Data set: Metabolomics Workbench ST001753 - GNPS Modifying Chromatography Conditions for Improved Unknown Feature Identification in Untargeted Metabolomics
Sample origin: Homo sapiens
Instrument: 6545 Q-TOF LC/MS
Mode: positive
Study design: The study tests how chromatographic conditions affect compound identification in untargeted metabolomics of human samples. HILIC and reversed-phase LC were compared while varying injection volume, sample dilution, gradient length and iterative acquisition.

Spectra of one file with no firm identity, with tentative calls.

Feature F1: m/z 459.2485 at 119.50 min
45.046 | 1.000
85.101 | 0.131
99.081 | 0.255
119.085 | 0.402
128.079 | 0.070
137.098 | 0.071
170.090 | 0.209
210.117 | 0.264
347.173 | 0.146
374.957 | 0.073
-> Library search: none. Formula: undetermined. Fragments with one fitting formula: 119.085 C9H11+, 99.081 C6H11O+, 85.101 C6H13+.

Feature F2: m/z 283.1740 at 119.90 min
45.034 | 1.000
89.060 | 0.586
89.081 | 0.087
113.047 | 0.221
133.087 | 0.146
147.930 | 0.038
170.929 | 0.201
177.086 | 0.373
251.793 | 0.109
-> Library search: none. Formula: undetermined. Fragments with one fitting formula: 133.087 C6H13O3+, 89.060 C4H9O2+, 45.034 C2H5O+. Possible markers: 89.060 (polyethylene glycol unit).

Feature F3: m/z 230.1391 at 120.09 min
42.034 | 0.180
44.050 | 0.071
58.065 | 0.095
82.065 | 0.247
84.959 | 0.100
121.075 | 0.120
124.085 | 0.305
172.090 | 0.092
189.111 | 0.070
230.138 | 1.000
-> Best ion formula, uncertain: C12H16N5+. This spectrum alone may not be enough to confirm it.
Fragment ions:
- 42.034 C2H4N+ (loss of C10H12N4)
- 44.050 C2H6N+ (loss of C10H10N4)
- 58.065 C3H8N+ (loss of C9H8N4)
- 82.065 C5H8N+ (loss of C7H8N4)
- 121.075 C7H9N2+ (loss of C5H7N3)
- 230.138 C12H16N5+ precursor

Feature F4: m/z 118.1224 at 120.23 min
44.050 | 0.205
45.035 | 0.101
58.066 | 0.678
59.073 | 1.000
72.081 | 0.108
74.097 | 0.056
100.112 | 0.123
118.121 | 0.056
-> Likely N,N-Diethylethanolamine, CCN(CC)CCO (C6H15NO, [M+H]+).
Fragment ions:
- 44.050 C2H6N+ (loss of C4H10O)
- 58.066 C3H8N+ (loss of C3H8O)
- 72.081 C4H10N+ (loss of C2H6O)
- 74.097 C4H12N+ (loss of C2H4O)
- 100.112 C6H14N+ (loss of H2O)
- 118.121 C6H16NO+ precursor
Possible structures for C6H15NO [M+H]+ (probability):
- N,N-Diethylethanolamine, CCN(CC)CCO: 80%
- other: 20%

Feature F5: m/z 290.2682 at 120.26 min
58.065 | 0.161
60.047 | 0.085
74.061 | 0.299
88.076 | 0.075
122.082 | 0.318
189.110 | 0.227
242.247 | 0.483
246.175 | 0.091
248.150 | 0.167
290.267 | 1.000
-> Ion C16H36NO3+, likely [M+H]+ of C16H35NO3; structure open. This scan alone may not settle the call.
Fragment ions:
- 58.065 C3H8N+
- 74.061 C3H8NO+
- 88.076 C4H10NO+
- 242.247 C15H32NO+ (loss of CH4O2)
- 290.267 C16H36NO3+ precursor

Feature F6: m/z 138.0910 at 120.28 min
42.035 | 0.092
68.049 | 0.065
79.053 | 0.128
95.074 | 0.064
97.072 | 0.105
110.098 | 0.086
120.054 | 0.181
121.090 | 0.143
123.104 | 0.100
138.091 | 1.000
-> Ion formula C8H12NO+; adduct and structure open. This scan alone may not settle the call.

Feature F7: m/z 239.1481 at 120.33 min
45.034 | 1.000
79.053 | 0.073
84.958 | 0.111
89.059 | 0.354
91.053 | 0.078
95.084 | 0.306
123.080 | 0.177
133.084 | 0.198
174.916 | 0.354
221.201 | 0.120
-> Likely pentaethylene glycol, OCCOCCOCCOCCOCCO (C10H22O6, [M+H]+).
Fragment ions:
- 45.034 C2H5O+ (loss of C8H18O5)
- 79.053 C6H7+ (loss of C4H16O6)
- 89.059 C4H9O2+ (*CCOCCO)
- 95.084 C7H11+ (loss of C3H12O6)
- 123.080 C8H11O+ (loss of C2H12O5)
Possible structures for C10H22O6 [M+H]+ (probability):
- pentaethylene glycol, OCCOCCOCCOCCOCCO: 70%
- other: 30%

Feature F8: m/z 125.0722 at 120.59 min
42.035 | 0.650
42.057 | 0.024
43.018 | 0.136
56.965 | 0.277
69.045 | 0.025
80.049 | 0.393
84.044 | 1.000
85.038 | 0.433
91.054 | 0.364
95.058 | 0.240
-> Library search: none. Formula: undetermined. Fragments with one fitting formula: 84.044 C4H6NO+, 80.049 C5H6N+, 43.018 C2H3O+. Possible markers: 84.044 (glutamate or glutamine fragment).

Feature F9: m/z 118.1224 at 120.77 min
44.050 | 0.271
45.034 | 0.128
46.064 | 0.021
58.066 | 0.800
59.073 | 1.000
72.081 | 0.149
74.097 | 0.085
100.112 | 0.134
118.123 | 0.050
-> Likely N,N-Diethylethanolamine, CCN(CC)CCO (C6H15NO, [M+H]+).
Fragment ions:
- 44.050 C2H6N+ (loss of C4H10O)
- 45.034 C2H5O+ (loss of C4H11N)
- 58.066 C3H8N+ (loss of C3H8O)
- 72.081 C4H10N+ (loss of C2H6O)
- 74.097 C4H12N+ (loss of C2H4O)
- 100.112 C6H14N+ (loss of H2O)
- 118.123 C6H16NO+ precursor
Possible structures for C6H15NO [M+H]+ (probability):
- N,N-Diethylethanolamine, CCN(CC)CCO: 80%
- other: 20%

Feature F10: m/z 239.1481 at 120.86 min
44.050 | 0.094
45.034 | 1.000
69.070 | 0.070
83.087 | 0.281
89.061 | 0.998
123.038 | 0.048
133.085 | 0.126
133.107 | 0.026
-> Tentatively pentaethylene glycol, OCCOCCOCCOCCOCCO (C10H22O6, [M+H]+).
Fragment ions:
- 45.034 C2H5O+ (loss of C8H18O5)
- 69.070 C5H9+ (loss of C5H14O6)
- 89.061 C4H9O2+ (loss of C6H14O4)
- 133.085 C6H13O3+ (loss of C4H10O3)
Possible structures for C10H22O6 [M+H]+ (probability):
- pentaethylene glycol, OCCOCCOCCOCCOCCO: 64%
- other: 36%

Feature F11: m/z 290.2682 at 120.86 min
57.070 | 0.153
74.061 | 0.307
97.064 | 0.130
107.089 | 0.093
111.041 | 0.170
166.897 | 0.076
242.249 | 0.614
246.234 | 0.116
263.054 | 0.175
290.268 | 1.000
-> Best ion formula, uncertain: C16H36NO3+.
Fragment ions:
- 57.070 C4H9+
- 74.061 C3H8NO+
- 97.064 C6H9O+ (loss of C10H27NO2)
- 242.249 C15H32NO+ (loss of CH4O2)
- 290.268 C16H36NO3+ precursor

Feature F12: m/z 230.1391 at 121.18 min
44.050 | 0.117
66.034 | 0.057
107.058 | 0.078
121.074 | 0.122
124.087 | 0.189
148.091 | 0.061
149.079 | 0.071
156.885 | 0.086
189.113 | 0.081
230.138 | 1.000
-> Best ion formula, uncertain: C12H16N5+. This spectrum alone may not be enough to confirm it.

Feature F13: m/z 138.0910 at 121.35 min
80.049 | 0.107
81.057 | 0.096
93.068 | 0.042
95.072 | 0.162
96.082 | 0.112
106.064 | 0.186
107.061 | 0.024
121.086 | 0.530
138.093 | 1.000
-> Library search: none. Formula: undetermined. Precursor loses CH4O to 106.064. Fragments with one fitting formula: 80.049 C5H6N+.

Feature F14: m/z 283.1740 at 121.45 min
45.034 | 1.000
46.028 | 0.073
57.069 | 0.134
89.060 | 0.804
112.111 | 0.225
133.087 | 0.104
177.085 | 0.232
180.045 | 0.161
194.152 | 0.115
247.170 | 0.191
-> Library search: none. Formula: undetermined. Fragments with one fitting formula: 112.111 C7H14N+, 89.060 C4H9O2+, 57.069 C4H9+, 45.034 C2H5O+. Possible markers: 89.060 (polyethylene glycol unit).

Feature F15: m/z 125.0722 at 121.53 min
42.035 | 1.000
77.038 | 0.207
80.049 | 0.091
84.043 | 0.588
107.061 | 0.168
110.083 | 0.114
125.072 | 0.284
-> Ion formula C6H9N2O+; adduct and structure open.

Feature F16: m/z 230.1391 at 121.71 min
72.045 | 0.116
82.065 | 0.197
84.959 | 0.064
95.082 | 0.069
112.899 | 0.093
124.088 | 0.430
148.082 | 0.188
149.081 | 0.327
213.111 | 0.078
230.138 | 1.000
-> Ion formula C12H16N5+; adduct and structure open. This scan alone may not settle the call.

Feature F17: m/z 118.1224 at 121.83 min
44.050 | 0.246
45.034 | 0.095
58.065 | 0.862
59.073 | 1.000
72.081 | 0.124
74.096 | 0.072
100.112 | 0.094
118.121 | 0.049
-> Likely N,N-Diethylethanolamine, CCN(CC)CCO (C6H15NO, [M+H]+). Class: Organonitrogen compounds.
Fragment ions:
- 44.050 C2H6N+ (loss of C4H10O)
- 45.034 C2H5O+ (loss of C4H11N)
- 58.065 C3H8N+ (loss of C3H8O)
- 72.081 C4H10N+ (loss of C2H6O)
- 74.096 C4H12N+ (loss of C2H4O)
- 100.112 C6H14N+ (loss of H2O)
- 118.121 C6H16NO+ precursor
Possible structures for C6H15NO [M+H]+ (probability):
- N,N-Diethylethanolamine, CCN(CC)CCO: 80%
- other: 20%

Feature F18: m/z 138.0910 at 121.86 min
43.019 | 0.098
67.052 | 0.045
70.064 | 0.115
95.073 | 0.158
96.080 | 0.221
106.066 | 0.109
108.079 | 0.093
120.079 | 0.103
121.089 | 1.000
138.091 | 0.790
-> Ion formula C8H12NO+; adduct and structure open. This scan alone may not settle the call.
Fragment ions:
- 43.019 C2H3O+ (loss of C6H9N)
- 70.064 C4H8N+ (loss of C4H4O)
- 96.080 C6H10N+ (loss of C2H2O)
- 106.066 C7H8N+ (loss of CH4O)
- 120.079 C8H10N+ (loss of H2O)
- 121.089 C8H11N+•
- 138.091 C8H12NO+ precursor
Possible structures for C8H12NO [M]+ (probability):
- 1-hydroxy-3,4,5-trimethylpyridin-1-ium, Cc1c[n+](O)cc(C)c1C: 17%
- 1-hydroxy-2,3,6-trimethylpyridin-1-ium, Cc1ccc(C)[n+](O)c1C: 15%
- 1-hydroxy-2,3,4-trimethylpyridin-1-ium, Cc1cc[n+](O)c(C)c1C: 12%
- 1-hydroxy-2,4,6-trimethylpyridin-1-ium, Cc1cc(C)[n+](O)c(C)c1: 10%
- 1-hydroxy-2,4,5-trimethylpyridin-1-ium, Cc1cc(C)[n+](O)cc1C: 3%
- other: 43%

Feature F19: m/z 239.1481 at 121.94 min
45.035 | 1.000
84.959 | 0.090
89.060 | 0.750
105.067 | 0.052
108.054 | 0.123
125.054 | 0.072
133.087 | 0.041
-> Tentatively pentaethylene glycol, OCCOCCOCCOCCOCCO (C10H22O6, [M+H]+). Class: Organooxygen compounds.
Fragment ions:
- 45.035 C2H5O+ (loss of C8H18O5)
- 89.060 C4H9O2+ (loss of C6H14O4)
Possible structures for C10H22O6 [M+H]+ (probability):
- pentaethylene glycol, OCCOCCOCCOCCOCCO: 65%
- other: 35%

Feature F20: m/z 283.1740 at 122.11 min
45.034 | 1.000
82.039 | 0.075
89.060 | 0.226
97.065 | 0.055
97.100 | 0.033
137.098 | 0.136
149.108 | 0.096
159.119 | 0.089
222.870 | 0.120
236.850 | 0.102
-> Tentatively Hexaethylene glycol, OCCOCCOCCOCCOCCOCCO (C12H26O7, [M+H]+). This spectrum alone may not be enough to confirm it.
Fragment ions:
- 45.034 C2H5O+
- 89.060 C4H9O2+ (loss of C8H18O5)
- 97.065 C6H9O+ (loss of C6H18O6)
Possible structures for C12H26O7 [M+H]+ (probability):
- Hexaethylene glycol, OCCOCCOCCOCCOCCOCCO: 53%
- other: 47%

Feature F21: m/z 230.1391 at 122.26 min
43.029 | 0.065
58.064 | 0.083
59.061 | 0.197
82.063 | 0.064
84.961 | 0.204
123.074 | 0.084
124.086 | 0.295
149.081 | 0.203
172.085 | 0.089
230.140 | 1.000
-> Ion formula C12H16N5+; adduct and structure open. This scan alone may not settle the call.
Fragment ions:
- 58.064 C3H8N+ (loss of C9H8N4)
- 59.061 C2H7N2+ (loss of C10H9N3)
- 124.086 C6H10N3+ (loss of C6H6N2)
- 149.081 C7H9N4+ (loss of C5H7N)
- 230.140 C12H16N5+ precursor

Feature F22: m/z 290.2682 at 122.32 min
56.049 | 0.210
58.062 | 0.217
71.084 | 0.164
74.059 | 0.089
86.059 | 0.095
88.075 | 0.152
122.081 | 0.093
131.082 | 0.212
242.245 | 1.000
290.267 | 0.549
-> Best ion formula, uncertain: C16H36NO3+. This spectrum alone may not be enough to confirm it. Much of the strong signal is not assigned to this ion.

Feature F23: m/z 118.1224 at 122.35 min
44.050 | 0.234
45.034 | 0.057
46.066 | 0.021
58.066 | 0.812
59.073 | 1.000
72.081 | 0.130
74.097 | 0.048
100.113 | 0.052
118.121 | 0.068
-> Likely N,N-Diethylethanolamine, CCN(CC)CCO (C6H15NO, [M+H]+).
Fragment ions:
- 44.050 C2H6N+ (loss of C4H10O)
- 45.034 C2H5O+ (loss of C4H11N)
- 58.066 C3H8N+ (loss of C3H8O)
- 72.081 C4H10N+ (loss of C2H6O)
- 74.097 C4H12N+ (loss of C2H4O)
- 100.113 C6H14N+ (loss of H2O)
Possible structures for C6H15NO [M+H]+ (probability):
- N,N-Diethylethanolamine, CCN(CC)CCO: 80%
- other: 20%

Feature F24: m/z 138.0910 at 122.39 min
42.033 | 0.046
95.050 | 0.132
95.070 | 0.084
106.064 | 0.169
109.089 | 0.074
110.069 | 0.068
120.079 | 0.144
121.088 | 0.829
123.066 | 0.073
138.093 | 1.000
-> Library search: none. Formula candidates: C8H12NO+, score 0.91. The first would be C8H11NO as [M+H]+. Under C8H12NO+: main product ions: 106.064 C7H8N+, 95.050 C6H7O+, 42.033 C2H4N+. Precursor loses CH4O to 106.064.

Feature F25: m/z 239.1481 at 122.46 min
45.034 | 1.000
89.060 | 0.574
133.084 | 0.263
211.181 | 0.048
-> Tentatively pentaethylene glycol, OCCOCCOCCOCCOCCO (C10H22O6, [M+H]+). Class: Organooxygen compounds.
Fragment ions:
- 45.034 C2H5O+ (loss of C8H18O5)
- 89.060 C4H9O2+ (loss of C6H14O4)
Possible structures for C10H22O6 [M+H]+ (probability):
- pentaethylene glycol, OCCOCCOCCOCCOCCO: 66%
- other: 34%

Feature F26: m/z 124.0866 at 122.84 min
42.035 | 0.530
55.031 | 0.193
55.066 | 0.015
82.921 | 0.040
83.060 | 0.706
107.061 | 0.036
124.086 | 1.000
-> Best ion formula, uncertain: C6H10N3+. This spectrum alone may not be enough to confirm it.

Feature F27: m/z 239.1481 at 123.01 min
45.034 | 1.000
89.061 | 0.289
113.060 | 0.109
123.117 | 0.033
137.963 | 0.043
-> Tentatively pentaethylene glycol, OCCOCCOCCOCCOCCO (C10H22O6, [M+H]+).
Fragment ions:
- 45.034 C2H5O+ (loss of C8H18O5)
- 113.060 C6H9O2+ (loss of C4H14O4)
Possible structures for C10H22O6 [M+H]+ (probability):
- pentaethylene glycol, OCCOCCOCCOCCOCCO: 57%
- other: 43%

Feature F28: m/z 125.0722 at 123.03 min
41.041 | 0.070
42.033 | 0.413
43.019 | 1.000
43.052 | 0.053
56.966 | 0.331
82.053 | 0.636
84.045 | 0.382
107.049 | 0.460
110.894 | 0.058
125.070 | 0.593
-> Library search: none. Formula: undetermined. Fragments with one fitting formula: 84.045 C4H6NO+, 42.033 C2H4N+. Possible markers: 84.045 (glutamate or glutamine fragment).

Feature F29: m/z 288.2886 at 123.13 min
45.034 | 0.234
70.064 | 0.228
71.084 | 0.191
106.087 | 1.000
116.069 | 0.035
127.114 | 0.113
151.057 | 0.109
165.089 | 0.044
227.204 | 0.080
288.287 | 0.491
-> Ion formula C17H38NO2+; adduct and structure open.
Fragment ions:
- 45.034 C2H5O+
- 70.064 C4H8N+
- 106.087 C4H12NO2+ (loss of C13H26)
- 288.287 C17H38NO2+ precursor
Possible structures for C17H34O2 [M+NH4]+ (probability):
- FA 17:0, CCCCCCCCCCCCCCCCC(=O)O: 30%
- Methyl hexadecanoate, CCCCCCCCCCCCCCCC(=O)OC: 14%
- Isopropyl myristate, CCCCCCCCCCCCCC(=O)OC(C)C: 6%
- other: 50%

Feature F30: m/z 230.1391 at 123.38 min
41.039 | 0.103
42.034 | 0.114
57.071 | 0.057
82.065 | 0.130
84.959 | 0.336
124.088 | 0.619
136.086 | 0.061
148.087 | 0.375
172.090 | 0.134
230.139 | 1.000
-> Best ion formula, uncertain: C12H16N5+. This spectrum alone may not be enough to confirm it.

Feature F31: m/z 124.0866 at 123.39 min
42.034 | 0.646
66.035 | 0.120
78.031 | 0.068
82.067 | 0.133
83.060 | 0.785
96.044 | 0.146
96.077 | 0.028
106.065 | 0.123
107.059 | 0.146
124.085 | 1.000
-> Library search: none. Formula candidates: C6H10N3+, score 0.86. Under C6H10N3+: main product ions: 83.060 C4H7N2+, 66.035 C4H4N+, 42.034 C2H4N+.

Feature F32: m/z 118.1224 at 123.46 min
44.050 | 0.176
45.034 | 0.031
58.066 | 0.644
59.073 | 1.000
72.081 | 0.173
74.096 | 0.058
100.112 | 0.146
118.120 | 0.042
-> Likely N,N-Diethylethanolamine, CCN(CC)CCO (C6H15NO, [M+H]+). Class: Organonitrogen compounds.
Fragment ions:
- 44.050 C2H6N+ (loss of C4H10O)
- 58.066 C3H8N+ (loss of C3H8O)
- 72.081 C4H10N+ (loss of C2H6O)
- 74.096 C4H12N+ (loss of C2H4O)
- 100.112 C6H14N+ (loss of H2O)
Possible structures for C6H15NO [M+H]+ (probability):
- N,N-Diethylethanolamine, CCN(CC)CCO: 85%
- other: 15%

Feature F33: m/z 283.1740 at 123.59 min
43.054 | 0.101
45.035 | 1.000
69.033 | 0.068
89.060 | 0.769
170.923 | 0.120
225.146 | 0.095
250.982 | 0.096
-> Best ion formula, uncertain: C12H27O7+. This spectrum alone may not be enough to confirm it.

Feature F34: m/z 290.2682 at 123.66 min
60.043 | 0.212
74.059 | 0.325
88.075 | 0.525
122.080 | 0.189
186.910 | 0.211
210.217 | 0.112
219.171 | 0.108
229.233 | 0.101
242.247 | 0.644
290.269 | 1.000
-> Ion C16H36NO3+, likely [M+H]+ of C16H35NO3; structure open.
Fragment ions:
- 60.043 C2H6NO+
- 74.059 C3H8NO+
- 88.075 C4H10NO+
- 122.080 C4H12NO3+ (loss of C12H24)
- 242.247 C15H32NO+ (loss of CH4O2)
- 290.269 C16H36NO3+ precursor
